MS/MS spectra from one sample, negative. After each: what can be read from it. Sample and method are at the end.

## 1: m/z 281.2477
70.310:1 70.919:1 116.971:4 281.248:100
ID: Composition C18H33O2-; not identified further. A better scan would help confirm this. Eluted at 8.7 min. Collision energy 30.

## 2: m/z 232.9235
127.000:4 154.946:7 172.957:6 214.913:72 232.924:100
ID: Reads as inorganic or metal-containing ion. (p = 0.80). Eluted at 8.4 min. Collision energy 30.

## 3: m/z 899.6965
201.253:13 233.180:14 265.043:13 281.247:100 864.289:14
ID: [M+CH3COO]- of C53H92O7; probably Sitoindoside II, CCCCCCCCC=CCCCCCCCC(=O)OCC1OC(OC2CCC3(C)C(=CCC4C3CCC3(C)C(C(C)CCC(CC)C(C)C)CCC43)C2)C(O)C(O)C1O or a near isomer. (p = 0.74). Eluted at 8.5 min. Collision energy 30.
Peak formulas, by exact mass: 281.247 C18H33O2-
Structure candidates for C53H92O7 [M+CH3COO]-, most likely first: Sitoindoside II, CCCCCCCCC=CCCCCCCCC(=O)OCC1OC(OC2CCC3(C)C(=CCC4C3CCC3(C)C(C(C)CCC(CC)C(C)C)CCC43)C2)C(O)C(O)C1O 0.35; not listed 0.65

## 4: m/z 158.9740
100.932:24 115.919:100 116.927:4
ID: Reads as inorganic or metal-containing ion. (p = 0.80). Eluted at 8.2 min. Collision energy 30.

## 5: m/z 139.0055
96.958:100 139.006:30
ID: C3H7O4S-; most likely C3H8O4S as [M-H]-. No structure assigned. A better scan would help confirm this. (p = 0.81). Eluted at 8.5 min. Collision energy 30.
Peak formulas, by exact mass: 139.006 C3H7O4S- precursor; 96.958 HO4S-
Structure candidates for C3H8O4S [M-H]-, most likely first: 3-hydroxypropane-1-sulfonic acid, O=S(=O)(O)CCCO 0.13; propan-2-yl hydrogen sulfate, CC(C)OS(=O)(=O)O 0.09; propyl hydrogen sulfate, CCCOS(=O)(=O)O 0.08; not listed 0.70

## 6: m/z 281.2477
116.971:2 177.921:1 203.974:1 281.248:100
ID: Composition C18H33O2-; not identified further. Eluted at 8.3 min. Collision energy 30.

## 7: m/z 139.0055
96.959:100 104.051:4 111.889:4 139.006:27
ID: Reads as inorganic or metal-containing ion. (p = 0.65). Eluted at 8.1 min. Collision energy 30.

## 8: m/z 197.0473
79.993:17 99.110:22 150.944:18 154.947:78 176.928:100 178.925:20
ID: Reads as inorganic or metal-containing ion. A better scan would help confirm this. (p = 0.78). Eluted at 8.7 min. Collision energy 30.

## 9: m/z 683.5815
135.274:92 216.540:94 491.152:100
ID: Tentative composition C41H79O7-. A better scan would help confirm this. Much of the strong signal is not assigned to this ion. Eluted at 8.2 min. Collision energy 30.

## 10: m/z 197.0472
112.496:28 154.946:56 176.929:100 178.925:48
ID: Reads as inorganic or metal-containing ion. A better scan would help confirm this. (p = 0.78). Eluted at 8.6 min. Collision energy 30.

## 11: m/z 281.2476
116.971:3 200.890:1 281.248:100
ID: Composition C18H33O2-; not identified further. A better scan would help confirm this. Eluted at 8.0 min. Collision energy 30.

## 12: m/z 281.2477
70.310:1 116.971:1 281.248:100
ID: Composition C18H33O2-; not identified further. A better scan would help confirm this. Eluted at 8.3 min. Collision energy 30.

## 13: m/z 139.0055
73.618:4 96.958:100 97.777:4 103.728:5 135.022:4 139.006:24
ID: C3H7O4S-; most likely C3H8O4S as [M-H]-. No structure assigned. A better scan would help confirm this. (p = 0.81). Eluted at 8.6 min. Collision energy 30.
Peak formulas, by exact mass: 139.006 C3H7O4S- precursor; 96.958 HO4S-
Structure candidates for C3H8O4S [M-H]-, most likely first: 3-hydroxypropane-1-sulfonic acid, O=S(=O)(O)CCCO 0.13; propan-2-yl hydrogen sulfate, CC(C)OS(=O)(=O)O 0.09; propyl hydrogen sulfate, CCCOS(=O)(=O)O 0.08; not listed 0.70

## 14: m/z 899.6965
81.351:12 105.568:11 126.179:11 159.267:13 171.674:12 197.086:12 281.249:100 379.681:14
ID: [M+CH3COO]- of C53H92O7; probably Sitoindoside II, CCCCCCCCC=CCCCCCCCC(=O)OCC1OC(OC2CCC3(C)C(=CCC4C3CCC3(C)C(C(C)CCC(CC)C(C)C)CCC43)C2)C(O)C(O)C1O or a near isomer. (p = 0.74). Eluted at 8.5 min. Collision energy 30.
Peak formulas, by exact mass: 281.249 C18H33O2-
Structure candidates for C53H92O7 [M+CH3COO]-, most likely first: Sitoindoside II, CCCCCCCCC=CCCCCCCCC(=O)OCC1OC(OC2CCC3(C)C(=CCC4C3CCC3(C)C(C(C)CCC(CC)C(C)C)CCC43)C2)C(O)C(O)C1O 0.35; not listed 0.65

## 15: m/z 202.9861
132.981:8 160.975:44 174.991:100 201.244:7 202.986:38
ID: Mass differences fit CO to 174.991, C2H2O to 160.975. Tentative formulas, best first: C3H9O6P2- (70% of fragment height); C5H4N2O5P- (77% of fragment height). Eluted at 8.8 min. Collision energy 30.

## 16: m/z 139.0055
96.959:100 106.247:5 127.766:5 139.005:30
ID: C3H7O4S-; most likely C3H8O4S as [M-H]-. No structure assigned. A better scan would help confirm this. (p = 0.82). Eluted at 8.4 min. Collision energy 30.
Peak formulas, by exact mass: 139.005 C3H7O4S- precursor; 96.959 HO4S-
Structure candidates for C3H8O4S [M-H]-, most likely first: 3-hydroxypropane-1-sulfonic acid, O=S(=O)(O)CCCO 0.13; propan-2-yl hydrogen sulfate, CC(C)OS(=O)(=O)O 0.09; propyl hydrogen sulfate, CCCOS(=O)(=O)O 0.08; not listed 0.70

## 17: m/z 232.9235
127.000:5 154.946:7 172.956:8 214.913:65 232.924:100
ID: Reads as inorganic or metal-containing ion. (p = 0.80). Eluted at 8.7 min. Collision energy 30.

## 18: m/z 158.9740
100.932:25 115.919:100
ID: Reads as inorganic or metal-containing ion. (p = 0.80). Eluted at 8.8 min. Collision energy 30.

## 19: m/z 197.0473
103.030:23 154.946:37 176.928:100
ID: Reads as inorganic or metal-containing ion. A better scan would help confirm this. (p = 0.78). Eluted at 8.6 min. Collision energy 30.

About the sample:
Sample origin: Homo sapiens
Acquired on: Thermo Q Exactive Plus Orbitrap
Study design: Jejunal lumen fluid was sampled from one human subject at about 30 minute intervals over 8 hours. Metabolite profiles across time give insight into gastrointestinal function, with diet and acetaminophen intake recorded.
Sample: time: time point 8; material: jejunum lumen supernatant; method: CSH, negative mode; factor: Time point 8
Data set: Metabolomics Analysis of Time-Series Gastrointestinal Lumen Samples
